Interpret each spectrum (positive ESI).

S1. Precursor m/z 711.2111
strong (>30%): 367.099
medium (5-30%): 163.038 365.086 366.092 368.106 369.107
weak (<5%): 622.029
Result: Formula candidates: C30H40NaO18+ 0.30. Elutes at 103 s.

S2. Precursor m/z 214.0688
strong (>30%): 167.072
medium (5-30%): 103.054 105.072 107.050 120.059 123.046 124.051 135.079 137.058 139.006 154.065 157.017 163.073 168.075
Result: Low-mass fragments fit 124.051 C5H6N3O+, 103.054 C8H7+. Elutes at 189 s.

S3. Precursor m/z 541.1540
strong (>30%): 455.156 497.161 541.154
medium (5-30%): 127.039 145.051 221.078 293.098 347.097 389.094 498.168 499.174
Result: Likely formula C22H30O14 ([M+Na]+, ion C22H30NaO14+). Elutes at 200 s.

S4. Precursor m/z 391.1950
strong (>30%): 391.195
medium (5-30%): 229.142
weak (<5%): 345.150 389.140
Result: Ion formula probably C16H32NaO9+. (p = 0.59). Elutes at 206 s.
Assigned peaks: 391.195 precursor | 229.142 C10H22NaO4+

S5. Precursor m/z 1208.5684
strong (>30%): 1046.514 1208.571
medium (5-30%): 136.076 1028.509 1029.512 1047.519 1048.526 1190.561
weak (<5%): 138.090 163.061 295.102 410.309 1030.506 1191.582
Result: Precursor loses H2O to 1190.561, C6H10O5 to 1046.514, C6H12O6 to 1028.509. Elutes at 223 s.

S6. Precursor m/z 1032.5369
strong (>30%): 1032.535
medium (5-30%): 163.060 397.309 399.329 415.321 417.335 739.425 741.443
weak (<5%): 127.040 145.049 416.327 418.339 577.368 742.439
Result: [M+H]+ of C50H81NO21; a weak lead is Dehydrotomatine, CC1CCC2(NC1)OC1CC3C4CC=C5CC(OC6OC(CO)C(OC7OC(CO)C(O)C(OC8OCC(O)C(O)C8O)C7OC7OC(CO)C(O)C(O)C7O)C(O)C6O)CCC5(C)C4CCC3(C)C1C2C or something close to it. (p = 0.57). Elutes at 270 s.
Assigned peaks: 1032.535 precursor | 742.439 C38H64NO13+ | 741.443 C39H65O13+ | 577.368 C32H51NO8+• | 415.321 C27H43O3+ | 399.329 C27H43O2+ | 163.060 C6H11O5+ | 127.040 C6H7O3+

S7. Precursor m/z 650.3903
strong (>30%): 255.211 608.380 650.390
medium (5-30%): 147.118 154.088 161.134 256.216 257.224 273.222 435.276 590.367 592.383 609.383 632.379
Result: Ion formula probably C35H56NO10+. (p = 0.74). Elutes at 272 s.
Assigned peaks: 650.390 precursor | 632.379 C35H54NO9+ loss of H2O | 608.380 C33H54NO9+ loss of C2H2O | 435.276 C25H39O6+ | 273.222 C19H29O+ | 255.211 C19H27+ | 161.134 C12H17+ | 154.088 C8H12NO2+ | 147.118 C11H15+

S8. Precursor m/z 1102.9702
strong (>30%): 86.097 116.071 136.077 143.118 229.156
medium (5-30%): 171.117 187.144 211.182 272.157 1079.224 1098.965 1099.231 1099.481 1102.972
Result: Low-mass fragments fit 171.117 C13H15+, 136.077 C8H10NO+, 116.071 C5H10NO2+, 86.097 C5H12N+. Commonly read as 136.077 (tyrosine immonium), 86.097 (leucine or isoleucine immonium), though other structures fit. Elutes at 320 s.

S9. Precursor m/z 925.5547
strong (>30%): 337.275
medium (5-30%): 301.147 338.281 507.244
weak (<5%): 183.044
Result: Ion formula probably C46H87O14P2+. Another ion of the same compound would help confirm this. (p = 0.70). Elutes at 446 s.
Assigned peaks: 337.275 C21H37O3+

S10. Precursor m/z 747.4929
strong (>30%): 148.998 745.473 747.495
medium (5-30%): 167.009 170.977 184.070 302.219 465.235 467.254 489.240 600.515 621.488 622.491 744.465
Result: Ion formula C41H73NaO8P+; adduct and structure open. Elutes at 561 s.

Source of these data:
Source given for the study: food metagenome
Mass spectrometer: maXis
Time: Day 2
Extract: ethanol
Material: tomato
Method: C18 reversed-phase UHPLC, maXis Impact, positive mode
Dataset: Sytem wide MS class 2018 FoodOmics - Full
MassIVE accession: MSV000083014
